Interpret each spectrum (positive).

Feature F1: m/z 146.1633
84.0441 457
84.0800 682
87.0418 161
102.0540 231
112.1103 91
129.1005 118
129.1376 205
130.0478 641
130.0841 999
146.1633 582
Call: Ion formula C7H20N3+; adduct and structure open. Much of the strong signal is not assigned to this ion. Observed at 0.3 min.

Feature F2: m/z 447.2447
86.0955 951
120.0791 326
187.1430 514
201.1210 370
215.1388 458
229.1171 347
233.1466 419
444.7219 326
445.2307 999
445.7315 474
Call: Small ions: 86.0955 C5H12N+. Commonly read as 86.0955 (leucine or isoleucine immonium), though other structures fit. Ranked ion formulas (unconfirmed): C24H35N2O6+, score 0.27. Observed at 2.4 min.

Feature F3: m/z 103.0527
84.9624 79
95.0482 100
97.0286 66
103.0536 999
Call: Ion formula C8H7+; adduct and structure open. This scan alone may not settle the call. Observed at 1.1 min.

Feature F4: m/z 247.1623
84.0808 308 C5H10N+ loss of C6H13NO4
86.0957 999 C5H12N+ loss of C6H11NO4
110.0696 226
147.1125 233 C6H15N2O2+ loss of C5H8O2
148.0944 406 C6H14NO3+ loss of C5H9NO
175.1173 472
199.1805 233
237.1326 256
244.1600 259
247.1601 236
Call: Tentative composition C11H23N2O4+. Another ion of the same compound would help confirm this. Observed at 2.0 min.

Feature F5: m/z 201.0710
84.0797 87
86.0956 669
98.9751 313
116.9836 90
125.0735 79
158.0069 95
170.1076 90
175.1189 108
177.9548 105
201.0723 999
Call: Unknown. Observed at 0.8 min.

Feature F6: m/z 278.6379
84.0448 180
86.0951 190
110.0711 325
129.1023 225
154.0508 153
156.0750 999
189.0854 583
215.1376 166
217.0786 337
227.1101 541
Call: Not annotated. Observed at 1.6 min.

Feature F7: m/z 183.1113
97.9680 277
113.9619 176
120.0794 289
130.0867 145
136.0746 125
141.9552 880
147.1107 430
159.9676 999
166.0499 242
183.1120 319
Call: Unassigned. Observed at 1.0 min.

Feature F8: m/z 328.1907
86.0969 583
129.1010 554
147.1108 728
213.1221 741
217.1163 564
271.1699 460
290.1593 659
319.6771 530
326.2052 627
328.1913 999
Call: Small ions: 86.0969 C5H12N+. Commonly read as 86.0969 (leucine or isoleucine immonium), though other structures fit. Observed at 1.9 min.

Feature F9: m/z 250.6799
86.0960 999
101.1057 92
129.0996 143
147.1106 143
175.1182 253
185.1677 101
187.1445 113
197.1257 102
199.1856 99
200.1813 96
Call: Unknown. Observed at 2.1 min.

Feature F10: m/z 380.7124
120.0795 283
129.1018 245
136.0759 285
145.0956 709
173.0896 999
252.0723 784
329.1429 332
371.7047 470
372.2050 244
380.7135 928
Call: Not annotated. Observed at 1.8 min.

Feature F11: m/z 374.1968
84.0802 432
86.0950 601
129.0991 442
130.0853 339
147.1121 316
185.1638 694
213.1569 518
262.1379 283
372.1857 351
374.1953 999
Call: Small ions: 86.0950 C5H12N+, 84.0802 C5H10N+. Commonly read as 86.0950 (leucine or isoleucine immonium), 84.0802 (lysine or pipecolate immonium), though other structures fit. Observed at 1.7 min.

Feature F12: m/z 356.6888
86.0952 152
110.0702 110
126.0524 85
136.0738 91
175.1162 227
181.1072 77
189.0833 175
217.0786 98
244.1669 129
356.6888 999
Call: Small ions: 86.0952 C5H12N+. Commonly read as 86.0952 (leucine or isoleucine immonium), though other structures fit. Observed at 1.6 min.

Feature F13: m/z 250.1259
84.0443 64 C4H6NO+ loss of C6H14O5
126.0530 297 C6H8NO2+ loss of C4H12O4
136.0661 80
138.0519 95
144.0628 193 C6H10NO3+ loss of C4H10O3
168.0668 95
186.0726 328 C8H12NO4+ loss of C2H8O2
187.0740 81
204.0836 999 C8H14NO5+ loss of C2H6O
205.0916 109
Call: [M+H]+ of C10H19NO6; best candidate, uncertain: CCOC1OC(CO)C(O)C(O)C1NC(C)=O. Class: Organooxygen compounds. Observed at 0.6 min.
Ranked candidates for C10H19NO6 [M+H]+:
CCOC1OC(CO)C(O)C(O)C1NC(C)=O: 58%
none of these: 42%

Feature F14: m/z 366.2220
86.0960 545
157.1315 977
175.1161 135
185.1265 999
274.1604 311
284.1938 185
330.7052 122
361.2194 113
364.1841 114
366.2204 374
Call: Small ions: 86.0960 C5H12N+. Commonly read as 86.0960 (leucine or isoleucine immonium), though other structures fit. Observed at 2.2 min.

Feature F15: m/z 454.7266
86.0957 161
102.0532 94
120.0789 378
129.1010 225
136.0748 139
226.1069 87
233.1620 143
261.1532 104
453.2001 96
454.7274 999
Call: Small ions: 102.0532 C4H8NO2+, 86.0957 C5H12N+. Commonly read as 86.0957 (leucine or isoleucine immonium), though other structures fit. Observed at 2.0 min.

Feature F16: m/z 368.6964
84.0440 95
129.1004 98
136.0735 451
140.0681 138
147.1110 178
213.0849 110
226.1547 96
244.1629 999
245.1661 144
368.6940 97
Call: No annotation. Observed at 2.0 min.

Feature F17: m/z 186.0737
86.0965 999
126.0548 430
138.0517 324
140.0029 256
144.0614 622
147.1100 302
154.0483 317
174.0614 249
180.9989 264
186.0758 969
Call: Ion formula C8H12NO4+; adduct and structure open. This scan alone may not settle the call. Much of the strong signal is not assigned to this ion. Observed at 1.6 min.

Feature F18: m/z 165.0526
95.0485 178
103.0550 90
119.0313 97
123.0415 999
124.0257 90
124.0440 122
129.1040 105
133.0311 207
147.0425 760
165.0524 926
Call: Mass differences fit H2O to 147.0425, C2H2O to 123.0415. Ranked ion formulas (unconfirmed): C9H9O3+, score 0.92. Under C9H9O3+: fragments: 147.0425 C9H7O2+, 123.0415 C7H7O2+, 103.0550 C8H7+, 95.0485 C6H7O+. Observed at 0.6 min.

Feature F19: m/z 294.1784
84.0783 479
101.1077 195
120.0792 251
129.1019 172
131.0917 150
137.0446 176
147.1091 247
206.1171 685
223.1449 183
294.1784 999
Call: Small ions: 101.1077 C5H13N2+, 84.0783 C5H10N+. Commonly read as 84.0783 (lysine or pipecolate immonium), though other structures fit. Ranked ion formulas (unconfirmed): C15H24N3O3+, score 0.16. Observed at 1.0 min.

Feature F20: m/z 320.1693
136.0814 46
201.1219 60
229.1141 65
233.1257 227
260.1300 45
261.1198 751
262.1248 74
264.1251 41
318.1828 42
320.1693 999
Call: Unknown. Observed at 1.2 min.

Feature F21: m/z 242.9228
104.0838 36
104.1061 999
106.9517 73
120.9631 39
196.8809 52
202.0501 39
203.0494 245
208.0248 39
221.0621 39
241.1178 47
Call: Reads as inorganic or metal-containing ion. This scan alone may not settle the call. Observed at 0.3 min.

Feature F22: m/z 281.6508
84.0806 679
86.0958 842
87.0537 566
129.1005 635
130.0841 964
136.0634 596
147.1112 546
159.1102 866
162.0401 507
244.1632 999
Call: Unassigned. Observed at 1.9 min.

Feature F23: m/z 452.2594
86.0942 86 C5H12N+
126.0533 275 C6H8NO2+
132.1013 183 C6H14NO2+
138.0530 179 C7H8NO2+
144.0619 98
186.0724 202 C8H12NO4+
203.1372 999
204.0842 723 C8H14NO5+
250.1254 783 C10H20NO6+
251.1280 157
Call: Tentative composition C24H38NO7+. Observed at 1.5 min.

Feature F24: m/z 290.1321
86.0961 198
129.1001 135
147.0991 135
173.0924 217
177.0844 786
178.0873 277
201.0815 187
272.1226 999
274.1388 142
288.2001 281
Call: Mass differences fit H2O to 272.1226. Ranked ion formulas (unconfirmed): C11H20N3O6+, score 0.68. If right, neutral C11H19N3O6, [M+H]+. Under C11H20N3O6+: main product ions: 272.1226 C11H18N3O5+, 177.0844 C6H13N2O4+, 173.0924 C7H13N2O3+, 129.1001 C6H13N2O+, 86.0961 C5H12N+. Observed at 1.4 min.

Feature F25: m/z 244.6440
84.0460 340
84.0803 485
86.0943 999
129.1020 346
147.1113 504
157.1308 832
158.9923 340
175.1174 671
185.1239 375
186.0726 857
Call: Unknown. Observed at 1.6 min.

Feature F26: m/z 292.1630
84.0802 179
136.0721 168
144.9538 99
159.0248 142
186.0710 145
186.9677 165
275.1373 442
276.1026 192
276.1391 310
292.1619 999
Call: Mass differences fit NH3 to 275.1373. Small ions: 84.0802 C5H10N+. Commonly read as 84.0802 (lysine or pipecolate immonium), though other structures fit. Observed at 0.8 min.

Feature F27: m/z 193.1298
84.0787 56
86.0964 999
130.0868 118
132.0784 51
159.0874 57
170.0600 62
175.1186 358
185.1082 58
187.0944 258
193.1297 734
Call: Mass differences fit H2O to 175.1186. Ranked ion formulas (unconfirmed): C6H17N4O3+, score 0.50. If right, neutral C6H16N4O3, [M+H]+. Under C6H17N4O3+: fragments: 175.1186 C6H15N4O2+, 159.0874 C5H11N4O2+, 86.0964 C5H12N+, 84.0787 C5H10N+. Observed at 1.7 min.

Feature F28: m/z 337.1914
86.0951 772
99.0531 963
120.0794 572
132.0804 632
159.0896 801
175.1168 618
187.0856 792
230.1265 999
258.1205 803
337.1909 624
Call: Small ions: 86.0951 C5H12N+. Commonly read as 86.0951 (leucine or isoleucine immonium), though other structures fit. Observed at 2.3 min.

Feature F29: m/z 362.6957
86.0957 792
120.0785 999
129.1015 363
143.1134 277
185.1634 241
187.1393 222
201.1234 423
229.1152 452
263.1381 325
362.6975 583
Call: Small ions: 86.0957 C5H12N+. Commonly read as 86.0957 (leucine or isoleucine immonium), though other structures fit. Observed at 2.4 min.

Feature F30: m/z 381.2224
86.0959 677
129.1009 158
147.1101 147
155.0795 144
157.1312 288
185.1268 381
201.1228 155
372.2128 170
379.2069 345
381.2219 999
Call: Small ions: 147.1101 C6H15N2O2+, 86.0959 C5H12N+. Commonly read as 86.0959 (leucine or isoleucine immonium), though other structures fit. Observed at 2.2 min.

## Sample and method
Organism or sample type: Mus musculus
MS platform: maXis
Time: 6 months
Treatment: normal chow diet
Material: feces
Strain: C57Bl/6
Genotype: wild type
Method: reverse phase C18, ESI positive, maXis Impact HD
Extract: ethanol-water (9:1)
Antibiotics: none
Study: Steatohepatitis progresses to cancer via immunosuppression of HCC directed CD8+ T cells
